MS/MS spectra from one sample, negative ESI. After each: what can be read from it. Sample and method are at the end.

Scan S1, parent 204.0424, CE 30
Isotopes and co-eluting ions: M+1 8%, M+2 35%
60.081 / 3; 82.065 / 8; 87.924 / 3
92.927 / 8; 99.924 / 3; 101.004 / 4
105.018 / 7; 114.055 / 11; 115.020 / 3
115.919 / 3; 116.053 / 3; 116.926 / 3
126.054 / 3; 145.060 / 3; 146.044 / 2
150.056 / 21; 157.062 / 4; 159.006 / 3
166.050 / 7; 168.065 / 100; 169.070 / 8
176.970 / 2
Losses from the precursor: HCl to 168.065. Formula: undetermined. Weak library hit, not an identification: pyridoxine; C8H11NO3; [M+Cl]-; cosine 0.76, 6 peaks. Eluted at 1.8 min.

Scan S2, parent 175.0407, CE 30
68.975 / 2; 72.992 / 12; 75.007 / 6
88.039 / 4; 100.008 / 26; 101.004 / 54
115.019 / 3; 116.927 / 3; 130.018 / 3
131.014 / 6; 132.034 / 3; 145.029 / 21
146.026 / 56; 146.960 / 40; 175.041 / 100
Losses from the precursor: CH2O to 145.029, C2H5NO2 to 100.008. Formula: undetermined. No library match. Eluted at 1.8 min.

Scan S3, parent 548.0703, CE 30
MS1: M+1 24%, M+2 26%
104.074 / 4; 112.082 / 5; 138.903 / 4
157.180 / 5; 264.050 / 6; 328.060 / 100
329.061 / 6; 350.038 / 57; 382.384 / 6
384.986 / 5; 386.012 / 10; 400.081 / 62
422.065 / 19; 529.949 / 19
Candidate ion formulas, none certain: C15H24N3O15P2- 0.11. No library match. Eluted at 1.9 min.

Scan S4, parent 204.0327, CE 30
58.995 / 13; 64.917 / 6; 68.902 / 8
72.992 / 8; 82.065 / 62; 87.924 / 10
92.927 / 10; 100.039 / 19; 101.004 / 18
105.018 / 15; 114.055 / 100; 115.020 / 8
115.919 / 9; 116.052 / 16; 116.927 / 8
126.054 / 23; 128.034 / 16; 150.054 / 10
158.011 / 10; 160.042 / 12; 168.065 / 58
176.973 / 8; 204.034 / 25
Losses from the precursor: CO2 to 160.042. Formula: undetermined. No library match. Eluted at 1.9 min.

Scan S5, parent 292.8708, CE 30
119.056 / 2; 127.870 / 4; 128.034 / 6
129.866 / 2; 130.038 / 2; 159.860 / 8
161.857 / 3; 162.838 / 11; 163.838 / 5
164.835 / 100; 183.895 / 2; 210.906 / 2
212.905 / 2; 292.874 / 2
Likely inorganic or metal-containing ion. Estimated probability 0.80. Eluted at 1.9 min.

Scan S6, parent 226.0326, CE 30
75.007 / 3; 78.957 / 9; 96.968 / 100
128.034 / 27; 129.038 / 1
Likely inorganic or metal-containing ion. Estimated probability 0.80. Eluted at 2.0 min.

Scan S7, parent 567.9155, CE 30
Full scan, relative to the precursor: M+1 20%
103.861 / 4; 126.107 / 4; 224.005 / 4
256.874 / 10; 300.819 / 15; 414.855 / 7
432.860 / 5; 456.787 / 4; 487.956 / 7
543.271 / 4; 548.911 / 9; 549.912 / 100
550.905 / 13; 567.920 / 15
Likely inorganic or metal-containing ion. Estimated probability 0.80. Eluted at 2.0 min.

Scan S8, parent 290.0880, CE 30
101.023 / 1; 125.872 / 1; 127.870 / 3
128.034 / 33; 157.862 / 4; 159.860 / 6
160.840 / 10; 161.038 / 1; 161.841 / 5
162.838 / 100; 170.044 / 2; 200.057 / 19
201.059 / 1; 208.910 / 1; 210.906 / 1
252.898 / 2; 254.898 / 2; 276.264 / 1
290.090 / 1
Ion formula C11H16NO8-; adduct and structure open. This scan alone may not settle the call. Much of the strong signal is not assigned to this ion. The spectrum may be mixed. Eluted at 2.0 min.

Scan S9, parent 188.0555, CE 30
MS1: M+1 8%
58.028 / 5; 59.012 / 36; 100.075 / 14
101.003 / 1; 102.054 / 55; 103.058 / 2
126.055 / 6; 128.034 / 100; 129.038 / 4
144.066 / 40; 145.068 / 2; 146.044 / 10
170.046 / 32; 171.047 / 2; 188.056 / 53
Losses from the precursor: C2H2O to 146.044, C2H4O2 to 128.034, C3H2O3 to 102.054, C5H7NO3 to 59.012. Formula: undetermined. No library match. Eluted at 2.0 min.

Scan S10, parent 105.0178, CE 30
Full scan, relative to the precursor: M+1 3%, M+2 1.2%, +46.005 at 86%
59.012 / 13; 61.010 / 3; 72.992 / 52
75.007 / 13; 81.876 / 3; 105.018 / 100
Losses from the precursor: CH2O to 75.007, CH4O to 72.992, CH2O2 to 59.012. Formula: undetermined. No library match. Eluted at 2.1 min.

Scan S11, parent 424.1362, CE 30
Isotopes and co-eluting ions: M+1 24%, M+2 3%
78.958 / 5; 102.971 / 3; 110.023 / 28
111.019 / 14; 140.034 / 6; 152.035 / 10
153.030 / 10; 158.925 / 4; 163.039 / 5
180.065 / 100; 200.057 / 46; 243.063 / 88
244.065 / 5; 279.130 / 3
Formula: undetermined. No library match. Eluted at 2.1 min.

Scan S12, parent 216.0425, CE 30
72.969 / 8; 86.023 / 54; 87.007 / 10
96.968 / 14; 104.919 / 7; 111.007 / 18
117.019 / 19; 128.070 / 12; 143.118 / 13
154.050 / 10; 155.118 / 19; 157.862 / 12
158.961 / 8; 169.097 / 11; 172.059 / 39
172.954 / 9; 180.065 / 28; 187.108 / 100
Ion formula C9H11ClNO3-; adduct and structure open. This ion alone may not settle the call. Much of the strong signal is not assigned to this ion. Eluted at 2.1 min.

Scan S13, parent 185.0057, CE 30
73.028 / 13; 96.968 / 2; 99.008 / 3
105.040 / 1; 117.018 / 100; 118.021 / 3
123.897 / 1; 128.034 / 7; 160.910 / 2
Formula: undetermined. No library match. Eluted at 2.2 min.

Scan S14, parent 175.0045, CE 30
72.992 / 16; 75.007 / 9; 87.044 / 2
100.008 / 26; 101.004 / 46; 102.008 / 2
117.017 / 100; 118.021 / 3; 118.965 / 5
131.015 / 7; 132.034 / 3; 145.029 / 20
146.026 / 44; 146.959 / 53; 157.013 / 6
Losses from the precursor: C2H2O3 to 101.004. Formula: undetermined. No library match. Eluted at 2.2 min.

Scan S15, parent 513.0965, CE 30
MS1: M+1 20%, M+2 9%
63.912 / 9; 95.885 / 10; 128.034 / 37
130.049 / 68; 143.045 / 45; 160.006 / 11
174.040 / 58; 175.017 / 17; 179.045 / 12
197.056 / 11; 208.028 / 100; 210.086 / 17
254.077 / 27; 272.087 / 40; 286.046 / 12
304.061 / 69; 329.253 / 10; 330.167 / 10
Formula: undetermined. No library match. Eluted at 2.3 min.

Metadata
Species: Homo sapiens
Acquired on: Agilent 6545 QTOF
Genotype: KDM2B knockdown (shKDM2B)
Extract: 80% methanol
Strain: MDA-MB-231
Material: breast cancer cells
Sample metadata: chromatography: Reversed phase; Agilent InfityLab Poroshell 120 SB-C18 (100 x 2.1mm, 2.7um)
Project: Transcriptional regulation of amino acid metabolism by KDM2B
